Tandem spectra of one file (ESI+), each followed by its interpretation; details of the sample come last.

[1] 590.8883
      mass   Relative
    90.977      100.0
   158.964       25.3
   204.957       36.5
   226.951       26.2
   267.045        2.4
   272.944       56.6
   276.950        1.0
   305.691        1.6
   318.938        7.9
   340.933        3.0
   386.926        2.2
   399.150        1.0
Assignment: Reads as inorganic or metal-containing ion. Observed at 47 s.

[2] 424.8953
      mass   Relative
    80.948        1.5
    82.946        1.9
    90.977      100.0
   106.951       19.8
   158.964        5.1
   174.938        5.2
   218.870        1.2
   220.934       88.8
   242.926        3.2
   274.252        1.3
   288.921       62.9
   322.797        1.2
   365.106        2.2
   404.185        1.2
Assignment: Reads as inorganic or metal-containing ion. Observed at 47 s.

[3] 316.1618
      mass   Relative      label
    80.948        1.9
    83.061        4.9  C4H7N2+
    84.045      100.0  C4H6NO+
   101.071       47.7 C4H9N2O+
   126.055        3.4
   128.082       49.1 C5H10N3O+
   129.066       55.1 C5H9N2O2+
   143.082       21.2 C6H11N2O2+
   146.092       63.3 C5H12N3O2+
   154.049        2.0
   171.076       49.5 C7H11N2O3+
   240.097        7.3 C10H14N3O4+
   282.108        2.3
   299.135        3.1
Assignment: [M+H]+ of C12H21N5O5; probably N2-Acetyl-glutaminyl-glutamamide, CC(=O)NC(CCC(N)=O)C(=O)NC(CCC(N)=O)C(N)=O or a near isomer. Class: Carboxylic acids and derivatives. Observed at 52 s.
Ranked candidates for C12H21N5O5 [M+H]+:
N2-Acetyl-glutaminyl-glutamamide, CC(=O)NC(CCC(N)=O)C(=O)NC(CCC(N)=O)C(N)=O, p=77%
not listed, p=23%

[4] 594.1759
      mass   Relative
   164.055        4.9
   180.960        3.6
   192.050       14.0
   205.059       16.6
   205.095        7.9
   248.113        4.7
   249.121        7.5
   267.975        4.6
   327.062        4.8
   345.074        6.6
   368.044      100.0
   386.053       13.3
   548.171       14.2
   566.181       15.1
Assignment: Losses from the precursor: CO to 566.181, CH2O2 to 548.171. Observed at 172 s.

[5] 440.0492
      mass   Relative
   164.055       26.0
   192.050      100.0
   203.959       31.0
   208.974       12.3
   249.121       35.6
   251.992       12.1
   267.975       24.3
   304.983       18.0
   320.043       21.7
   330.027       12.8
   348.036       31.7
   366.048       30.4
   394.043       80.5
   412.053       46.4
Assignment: Losses from the precursor: CH2O2 to 394.043, C2H2O3 to 366.048. Observed at 172 s.

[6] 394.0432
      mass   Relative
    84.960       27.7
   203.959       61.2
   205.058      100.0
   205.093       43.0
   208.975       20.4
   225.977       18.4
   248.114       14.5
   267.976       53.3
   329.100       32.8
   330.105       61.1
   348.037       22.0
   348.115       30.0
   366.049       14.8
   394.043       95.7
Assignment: Losses from the precursor: CO to 366.049, CH2O2 to 348.037. Observed at 177 s.

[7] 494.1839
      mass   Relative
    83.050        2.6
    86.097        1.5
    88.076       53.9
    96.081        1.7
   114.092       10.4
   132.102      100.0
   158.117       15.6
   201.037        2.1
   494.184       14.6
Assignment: Fragments with one fitting formula: 158.117 C8H16NO2+, 132.102 C6H14NO2+, 114.092 C6H12NO+, 88.076 C4H10NO+. Tentative formulas, best first: C24H32NO8S+ (score 0.61, explains 96%). Observed at 189 s.

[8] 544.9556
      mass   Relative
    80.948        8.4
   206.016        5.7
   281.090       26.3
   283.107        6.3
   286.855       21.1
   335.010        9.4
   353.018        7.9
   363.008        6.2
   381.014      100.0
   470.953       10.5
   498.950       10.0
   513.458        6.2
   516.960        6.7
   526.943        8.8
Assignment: No confident match or formula. Observed at 195 s.

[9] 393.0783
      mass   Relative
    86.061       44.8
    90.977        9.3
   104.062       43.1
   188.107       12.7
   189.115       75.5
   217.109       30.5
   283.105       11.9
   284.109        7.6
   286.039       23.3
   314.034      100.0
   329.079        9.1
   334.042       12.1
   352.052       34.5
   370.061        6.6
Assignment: Fragments with one fitting formula: 86.061 C4H8NO+. Tentative formulas, best first: C17H18ClN4O3S+ (score 0.20, explains 86%); C14H21N2O7S2+ (score 0.15, explains 74%). Observed at 196 s.

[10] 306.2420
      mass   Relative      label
    93.070       10.9    C7H9+
    95.049        9.6   C6H7O+
    95.086       22.0   C7H11+
    97.065       10.0   C6H9O+
   107.086       10.1   C8H11+
   109.065       12.4   C7H9O+
   163.112       12.5 C11H15O+
   165.127      100.0 C11H17O+
   173.133       15.3  C13H17+
   175.112       11.9 C12H15O+
   191.143       22.2 C13H19O+
   271.205       14.8
   289.216       82.7 C19H29O2+
   306.243       78.2 C19H32NO2+ (precursor)
Assignment: Ion formula probably C19H32NO2+. Observed at 404 s.

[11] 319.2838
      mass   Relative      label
    80.948        9.3
    82.945        9.9
    84.986        4.1
    85.102       26.1   C6H13+
    89.060      100.0
    90.977        7.0
    97.102        4.7   C7H13+
   133.086       22.8
   151.097       34.8 C6H15O4+
   184.890        5.4
Assignment: [M+H]+ of C18H38O4; probably Triethylene Glycol Monododecyl Ether, CCCCCCCCCCCCOCCOCCOCCO or a near isomer. Class: Organooxygen compounds. Observed at 419 s.
Ranked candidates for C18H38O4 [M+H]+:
Triethylene Glycol Monododecyl Ether, CCCCCCCCCCCCOCCOCCOCCO, p=77%
not listed, p=23%

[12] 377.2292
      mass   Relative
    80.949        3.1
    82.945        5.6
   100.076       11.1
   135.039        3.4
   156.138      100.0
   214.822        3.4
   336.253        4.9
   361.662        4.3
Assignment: Fragments with one fitting formula: 156.138 C9H18NO+, 100.076 C5H10NO+. Observed at 433 s.

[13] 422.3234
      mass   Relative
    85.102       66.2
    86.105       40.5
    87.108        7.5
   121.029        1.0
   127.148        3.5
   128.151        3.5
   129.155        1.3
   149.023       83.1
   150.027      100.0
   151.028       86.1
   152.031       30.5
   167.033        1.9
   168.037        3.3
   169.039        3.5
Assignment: Fragments with one fitting formula: 149.023 C8H5O3+, 85.102 C6H13+. Often a marker: 149.023 (phthalate); isomers are possible. Observed at 497 s.

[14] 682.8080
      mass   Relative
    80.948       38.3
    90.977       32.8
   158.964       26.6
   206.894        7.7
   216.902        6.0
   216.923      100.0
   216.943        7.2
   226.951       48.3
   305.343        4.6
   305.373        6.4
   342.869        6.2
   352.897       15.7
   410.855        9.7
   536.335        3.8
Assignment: Reads as inorganic or metal-containing ion. Observed at 534 s.

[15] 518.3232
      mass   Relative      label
    89.060        3.0
   120.967       11.7
   126.022        2.9
   164.010        2.4
   176.992        6.1 C3H7NaO5P+
   195.003        7.2 C3H9NaO6P+
   305.362        3.7
   340.273        2.5
   355.321       25.2 C22H43O3+
   395.315        3.3
   457.269       24.2 C22H43NaO6P+
   465.286       23.7
   475.279      100.0 C22H45NaO7P+
   518.323       25.2 C24H50NNaO7P+ (precursor)
Assignment: Tentatively the lipid LPE 19:0 (C24H50NO7P, [M+Na]+). Observed at 536 s.

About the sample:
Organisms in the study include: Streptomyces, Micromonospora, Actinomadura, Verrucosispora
MS platform: Q Exactive
Preparation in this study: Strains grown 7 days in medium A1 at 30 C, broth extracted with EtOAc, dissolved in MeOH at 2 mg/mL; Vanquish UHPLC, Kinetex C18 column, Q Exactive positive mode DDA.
Time: 7 days
Strain: PTE-075
Extract: ethyl acetate
Medium: medium A1
Material: bacterial culture crude extract
Method: Q Exactive, C18, positive mode
Data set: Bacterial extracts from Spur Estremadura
